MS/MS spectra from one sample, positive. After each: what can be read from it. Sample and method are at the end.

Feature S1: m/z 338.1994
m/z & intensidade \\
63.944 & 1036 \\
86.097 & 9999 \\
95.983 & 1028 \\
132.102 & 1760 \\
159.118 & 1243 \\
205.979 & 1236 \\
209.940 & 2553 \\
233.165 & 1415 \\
Small ions: 132.102 C6H14NO2+, 86.097 C5H12N+. Commonly read as 86.097 (leucine or isoleucine immonium), though other structures fit. Ranked ion formulas (unconfirmed): C15H32NO5S+ (score 0.11, explains 39%); C18H29ClN3O+ (score 0.10, explains 38%). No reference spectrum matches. RT 657 s. CE 30.

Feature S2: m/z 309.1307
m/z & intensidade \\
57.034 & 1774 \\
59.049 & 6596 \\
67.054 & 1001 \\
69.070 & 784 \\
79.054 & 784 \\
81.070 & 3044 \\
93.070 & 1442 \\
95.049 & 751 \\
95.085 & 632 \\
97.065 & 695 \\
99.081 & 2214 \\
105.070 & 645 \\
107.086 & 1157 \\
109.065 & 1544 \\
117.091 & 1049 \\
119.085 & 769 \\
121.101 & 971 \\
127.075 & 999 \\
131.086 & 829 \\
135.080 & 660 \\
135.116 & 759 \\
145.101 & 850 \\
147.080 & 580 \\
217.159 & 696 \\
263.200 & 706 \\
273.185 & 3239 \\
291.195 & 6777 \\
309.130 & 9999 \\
Ion C14H22NaO6+, likely [M+Na]+ of C14H22O6; structure open. Another ion of the same compound would help confirm this. (p = 0.89) The spectrum may be mixed. RT 658 s. CE 30.
Assigned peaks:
57.034 C3H5O+
59.049 C3H7O+
67.054 C5H7+
69.070 C5H9+
79.054 C6H7+
81.070 C6H9+
93.070 C7H9+
95.049 C6H7O+
95.085 C7H11+
97.065 C6H9O+
99.081 C6H11O+
105.070 C8H9+
107.086 C8H11+
109.065 C7H9O+
117.091 C6H13O2+
119.085 C9H11+
121.101 C9H13+
127.075 C7H11O2+
131.086 C10H11+
135.080 C9H11O+
135.116 C10H15+
145.101 C11H13+
147.080 C10H11O+
309.130 precursor

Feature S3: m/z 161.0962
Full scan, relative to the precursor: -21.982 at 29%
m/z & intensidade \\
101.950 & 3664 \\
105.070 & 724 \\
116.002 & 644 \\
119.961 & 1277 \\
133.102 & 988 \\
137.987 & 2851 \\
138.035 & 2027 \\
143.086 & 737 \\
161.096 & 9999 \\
Tentative composition C11H13O+. RT 658 s. CE 30.

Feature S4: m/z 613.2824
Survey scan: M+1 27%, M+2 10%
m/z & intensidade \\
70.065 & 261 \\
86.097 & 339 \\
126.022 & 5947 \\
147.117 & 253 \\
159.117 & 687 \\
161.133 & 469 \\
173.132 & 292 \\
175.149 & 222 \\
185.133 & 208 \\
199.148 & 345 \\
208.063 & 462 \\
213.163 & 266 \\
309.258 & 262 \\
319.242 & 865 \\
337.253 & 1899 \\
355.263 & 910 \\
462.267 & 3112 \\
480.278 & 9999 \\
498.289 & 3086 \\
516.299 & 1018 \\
Ion formula C26H49N2O10S2+; adduct and structure open. RT 659 s. CE 30.

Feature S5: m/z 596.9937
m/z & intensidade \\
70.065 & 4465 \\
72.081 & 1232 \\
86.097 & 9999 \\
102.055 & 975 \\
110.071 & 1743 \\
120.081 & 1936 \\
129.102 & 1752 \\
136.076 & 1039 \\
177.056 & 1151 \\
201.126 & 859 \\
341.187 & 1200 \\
Small ions: 136.076 C8H10NO+, 129.102 C6H13N2O+, 120.081 C8H10N+, 110.071 C5H8N3+, 102.055 C4H8NO2+, 86.097 C5H12N+, 72.081 C4H10N+, 70.065 C4H8N+. Commonly read as 120.081 (phenylalanine immonium), 110.071 (histidine immonium), 86.097 (leucine or isoleucine immonium), though other structures fit. Formula: undetermined. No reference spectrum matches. The spectrum may be mixed. RT 661 s. CE 30.

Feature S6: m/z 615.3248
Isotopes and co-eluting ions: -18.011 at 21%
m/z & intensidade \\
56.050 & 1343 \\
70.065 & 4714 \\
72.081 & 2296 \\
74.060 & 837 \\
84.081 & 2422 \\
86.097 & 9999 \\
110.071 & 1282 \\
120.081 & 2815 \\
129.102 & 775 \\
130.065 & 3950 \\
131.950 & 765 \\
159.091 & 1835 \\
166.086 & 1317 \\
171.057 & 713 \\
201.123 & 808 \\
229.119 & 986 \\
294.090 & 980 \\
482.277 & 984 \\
Small ions: 130.065 C9H8N+, 129.102 C6H13N2O+, 120.081 C8H10N+, 110.071 C5H8N3+, 86.097 C5H12N+, 84.081 C5H10N+, 74.060 C3H8NO+, 72.081 C4H10N+, 70.065 C4H8N+, 56.050 C3H6N+. Commonly read as 130.065 (indole methylene), 120.081 (phenylalanine immonium), 86.097 (leucine or isoleucine immonium), though other structures fit. Formula: undetermined. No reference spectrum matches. RT 662 s. CE 30.

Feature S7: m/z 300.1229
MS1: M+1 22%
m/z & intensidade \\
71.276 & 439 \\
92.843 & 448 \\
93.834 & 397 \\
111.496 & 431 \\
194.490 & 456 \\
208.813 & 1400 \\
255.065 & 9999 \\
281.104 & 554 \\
Ion formula C17H18NO4+; adduct and structure open. (p = 0.91). RT 664 s. CE 30.
Assigned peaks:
255.065 C15H11O4+

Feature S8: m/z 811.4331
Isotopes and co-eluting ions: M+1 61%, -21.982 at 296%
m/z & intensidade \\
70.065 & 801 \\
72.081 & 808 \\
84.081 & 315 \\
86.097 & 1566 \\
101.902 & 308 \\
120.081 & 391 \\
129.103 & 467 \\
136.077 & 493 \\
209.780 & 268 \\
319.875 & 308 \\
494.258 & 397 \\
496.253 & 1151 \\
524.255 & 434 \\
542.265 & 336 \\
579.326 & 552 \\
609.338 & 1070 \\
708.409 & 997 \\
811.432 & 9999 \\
Ion C38H60N8NaO10+, likely [M+Na]+ of C38H60N8O10; structure open. Likely class: Polypeptides. Another ion of the same compound would help confirm this. (p = 0.90). RT 664 s. CE 30.
Assigned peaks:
70.065 C4H8N+
72.081 C4H10N+
84.081 C5H10N+
86.097 C5H12N+
120.081 C8H10N+
129.103 C6H13N2O+
136.077 C8H10NO+
811.432 precursor

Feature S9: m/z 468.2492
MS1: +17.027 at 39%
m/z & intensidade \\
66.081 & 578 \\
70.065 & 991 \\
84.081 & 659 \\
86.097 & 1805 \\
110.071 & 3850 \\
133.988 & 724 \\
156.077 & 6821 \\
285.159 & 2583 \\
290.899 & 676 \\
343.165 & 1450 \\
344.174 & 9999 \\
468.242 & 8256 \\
Ranked ion formulas (unconfirmed): C26H34N3O5+ (score 0.85, explains 85%). The first would be C26H33N3O5 as [M+H]+. If C26H34N3O5+: main product ions: 343.165 C19H23N2O4+, 285.159 C17H21N2O2+, 156.077 C6H10N3O2+, 110.071 C5H8N3+, 86.097 C5H12N+, 84.081 C5H10N+, 70.065 C4H8N+. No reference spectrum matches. RT 665 s. CE 30.

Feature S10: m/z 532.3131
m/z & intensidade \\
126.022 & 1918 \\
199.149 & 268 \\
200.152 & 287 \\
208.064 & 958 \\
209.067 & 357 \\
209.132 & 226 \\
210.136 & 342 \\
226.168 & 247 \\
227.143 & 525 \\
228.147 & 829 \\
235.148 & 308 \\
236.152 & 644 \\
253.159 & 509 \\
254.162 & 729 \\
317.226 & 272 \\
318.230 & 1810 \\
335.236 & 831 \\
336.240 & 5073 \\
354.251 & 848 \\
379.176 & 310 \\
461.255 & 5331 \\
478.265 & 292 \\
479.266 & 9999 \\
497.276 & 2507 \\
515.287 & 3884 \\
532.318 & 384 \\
Ion formula C26H47N2O7S+; adduct and structure open. The selected precursor is its M+1 isotope peak. The spectrum may be mixed. RT 667 s. CE 30.

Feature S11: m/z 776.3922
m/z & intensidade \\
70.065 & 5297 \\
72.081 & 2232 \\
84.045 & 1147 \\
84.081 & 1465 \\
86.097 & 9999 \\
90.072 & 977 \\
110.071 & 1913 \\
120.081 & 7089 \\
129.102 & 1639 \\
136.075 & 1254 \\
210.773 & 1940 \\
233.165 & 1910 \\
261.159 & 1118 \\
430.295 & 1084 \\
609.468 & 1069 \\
Small ions: 136.075 C8H10NO+, 129.102 C6H13N2O+, 120.081 C8H10N+, 110.071 C5H8N3+, 86.097 C5H12N+, 84.081 C5H10N+, 72.081 C4H10N+, 70.065 C4H8N+. Commonly read as 120.081 (phenylalanine immonium), 110.071 (histidine immonium), 86.097 (leucine or isoleucine immonium), though other structures fit. Formula: undetermined. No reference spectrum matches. RT 668 s. CE 30.

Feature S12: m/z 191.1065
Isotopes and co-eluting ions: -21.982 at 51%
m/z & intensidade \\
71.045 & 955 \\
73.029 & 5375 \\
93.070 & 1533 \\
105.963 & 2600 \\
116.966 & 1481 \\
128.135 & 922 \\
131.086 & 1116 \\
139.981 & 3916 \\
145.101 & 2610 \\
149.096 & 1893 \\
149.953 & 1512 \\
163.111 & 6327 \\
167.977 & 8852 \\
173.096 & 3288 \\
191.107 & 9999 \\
Ion formula C12H15O2+; adduct and structure open. (p = 1.00). RT 669 s. CE 30.
Candidates, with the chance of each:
Ligustilide, CCCC=C1OC(=O)C2=C1CCC=C2 as [M+H]+: 0.15
O=C1CC2CCC(=O)C2CC=CCCO1 as [M+H-H2O]+: 0.05
not listed: 0.80
Assigned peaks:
73.029 C3H5O2+
93.070 C7H9+
131.086 C10H11+
145.101 C11H13+
149.096 C10H13O+
163.111 C11H15O+
173.096 C12H13O+
191.107 precursor

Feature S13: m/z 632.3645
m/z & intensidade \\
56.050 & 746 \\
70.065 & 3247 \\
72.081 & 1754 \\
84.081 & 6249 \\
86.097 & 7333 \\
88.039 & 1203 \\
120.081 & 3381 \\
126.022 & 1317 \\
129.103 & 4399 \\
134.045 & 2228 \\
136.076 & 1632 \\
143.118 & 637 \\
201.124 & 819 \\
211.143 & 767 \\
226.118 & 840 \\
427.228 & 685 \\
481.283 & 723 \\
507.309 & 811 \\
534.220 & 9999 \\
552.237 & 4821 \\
Small ions: 143.118 C7H15N2O+, 136.076 C8H10NO+, 129.103 C6H13N2O+, 120.081 C8H10N+, 88.039 C3H6NO2+, 86.097 C5H12N+, 84.081 C5H10N+, 72.081 C4H10N+, 70.065 C4H8N+, 56.050 C3H6N+. Commonly read as 136.076 (tyrosine immonium), 120.081 (phenylalanine immonium), 86.097 (leucine or isoleucine immonium), though other structures fit. Formula: undetermined. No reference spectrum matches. The spectrum may be mixed. RT 670 s. CE 30.

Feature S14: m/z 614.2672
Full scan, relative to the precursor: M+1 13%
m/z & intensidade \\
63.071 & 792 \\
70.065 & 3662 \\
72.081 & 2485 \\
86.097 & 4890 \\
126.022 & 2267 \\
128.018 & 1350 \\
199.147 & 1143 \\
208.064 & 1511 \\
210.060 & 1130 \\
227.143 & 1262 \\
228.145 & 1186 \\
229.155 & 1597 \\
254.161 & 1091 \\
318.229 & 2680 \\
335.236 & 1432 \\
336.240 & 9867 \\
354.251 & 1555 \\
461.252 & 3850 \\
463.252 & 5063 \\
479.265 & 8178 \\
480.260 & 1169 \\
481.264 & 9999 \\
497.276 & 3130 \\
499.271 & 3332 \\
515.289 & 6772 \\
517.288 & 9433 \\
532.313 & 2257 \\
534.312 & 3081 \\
Precursor loses SO3 to 534.312. Small ions: 86.097 C5H12N+, 72.081 C4H10N+, 70.065 C4H8N+. Commonly read as 86.097 (leucine or isoleucine immonium), 70.065 (proline immonium), though other structures fit. Formula: undetermined. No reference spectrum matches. RT 670 s. CE 30.

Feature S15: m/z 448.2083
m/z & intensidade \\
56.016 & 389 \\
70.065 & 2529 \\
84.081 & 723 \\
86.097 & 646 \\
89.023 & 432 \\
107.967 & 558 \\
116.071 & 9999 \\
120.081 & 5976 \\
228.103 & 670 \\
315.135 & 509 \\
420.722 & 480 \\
Ion C22H30N3O7+, likely [M+H]+ of C22H29N3O7; structure open. Likely class: Carboxylic acids and derivatives. (p = 0.89). RT 672 s. CE 30.
Assigned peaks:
70.065 C4H8N+
84.081 C5H10N+
86.097 C5H12N+
89.023 C3H5O3+
116.071 C5H10NO2+
120.081 C8H10N+
228.103 C14H14NO2+
315.135 C17H19N2O4+

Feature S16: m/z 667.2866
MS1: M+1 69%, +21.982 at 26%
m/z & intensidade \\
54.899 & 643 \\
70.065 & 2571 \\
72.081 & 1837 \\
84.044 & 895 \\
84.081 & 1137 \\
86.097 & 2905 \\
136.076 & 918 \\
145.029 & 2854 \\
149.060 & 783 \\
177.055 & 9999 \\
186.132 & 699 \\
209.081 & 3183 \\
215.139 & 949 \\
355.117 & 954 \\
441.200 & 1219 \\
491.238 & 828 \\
Small ions: 136.076 C8H10NO+, 86.097 C5H12N+, 84.081 C5H10N+, 84.044 C4H6NO+, 72.081 C4H10N+, 70.065 C4H8N+. Commonly read as 86.097 (leucine or isoleucine immonium), 70.065 (proline immonium), though other structures fit. Ranked ion formulas (unconfirmed): C35H43N2O11+ (score 0.43, explains 92%). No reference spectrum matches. RT 674 s. CE 30.

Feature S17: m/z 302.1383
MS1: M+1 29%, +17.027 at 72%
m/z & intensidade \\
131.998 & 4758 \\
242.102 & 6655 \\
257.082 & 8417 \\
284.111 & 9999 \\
Ion formula C17H20NO4+; adduct and structure open. A better scan would help confirm this. Some main peaks are unassigned, so the spectrum may be mixed. RT 674 s. CE 30.

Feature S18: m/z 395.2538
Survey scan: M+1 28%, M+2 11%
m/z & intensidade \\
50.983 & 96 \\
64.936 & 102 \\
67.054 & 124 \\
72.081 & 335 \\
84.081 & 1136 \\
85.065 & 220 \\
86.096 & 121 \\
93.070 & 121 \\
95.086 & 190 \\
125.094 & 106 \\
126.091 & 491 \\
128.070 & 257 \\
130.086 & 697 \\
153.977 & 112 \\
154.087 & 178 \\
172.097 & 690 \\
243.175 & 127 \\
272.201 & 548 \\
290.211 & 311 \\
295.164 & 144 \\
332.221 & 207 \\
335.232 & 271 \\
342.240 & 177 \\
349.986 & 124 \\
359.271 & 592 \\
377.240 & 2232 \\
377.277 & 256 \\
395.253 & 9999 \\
Precursor loses C2H4O2 to 335.232. Small ions: 172.097 C8H14NO3+, 154.087 C8H12NO2+, 130.086 C6H12NO2+, 95.086 C7H11+, 93.070 C7H9+, 86.096 C5H12N+, 85.065 C5H9O+, 84.081 C5H10N+, 72.081 C4H10N+, 67.054 C5H7+. Commonly read as 84.081 (lysine or pipecolate immonium), though other structures fit. Formula: undetermined. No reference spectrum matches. RT 676 s. CE 30.

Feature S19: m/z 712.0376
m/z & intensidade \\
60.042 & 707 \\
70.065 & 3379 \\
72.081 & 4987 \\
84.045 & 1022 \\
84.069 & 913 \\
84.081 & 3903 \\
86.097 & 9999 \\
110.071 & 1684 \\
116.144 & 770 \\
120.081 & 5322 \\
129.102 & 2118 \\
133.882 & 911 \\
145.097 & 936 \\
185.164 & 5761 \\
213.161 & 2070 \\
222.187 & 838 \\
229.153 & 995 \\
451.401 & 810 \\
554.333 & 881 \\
Ranked ion formulas (unconfirmed): C17H24N5O22P2+ (score 0.56, explains 83%). The first would be C17H23N5O22P2 as [M+H]+. If C17H24N5O22P2+: main product ions: 213.161 C11H21N2O2+, 145.097 C6H13N2O2+, 129.102 C6H13N2O+, 120.081 C8H10N+, 116.144 C7H18N+, 110.071 C5H8N3+, 86.097 C5H12N+, 84.081 C5H10N+, 84.045 C4H6NO+, 72.081 C4H10N+, 70.065 C4H8N+. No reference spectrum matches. The spectrum may be mixed. RT 676 s. CE 30.

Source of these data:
Acquired on: Thermo Q Exactive Orbitrap
This injection: run type: pooled QC; chromatography: Reversed phase; Thermo Hypersil GOLD aQ (100 x 2.1mm,1.9um); material: Feces
Project: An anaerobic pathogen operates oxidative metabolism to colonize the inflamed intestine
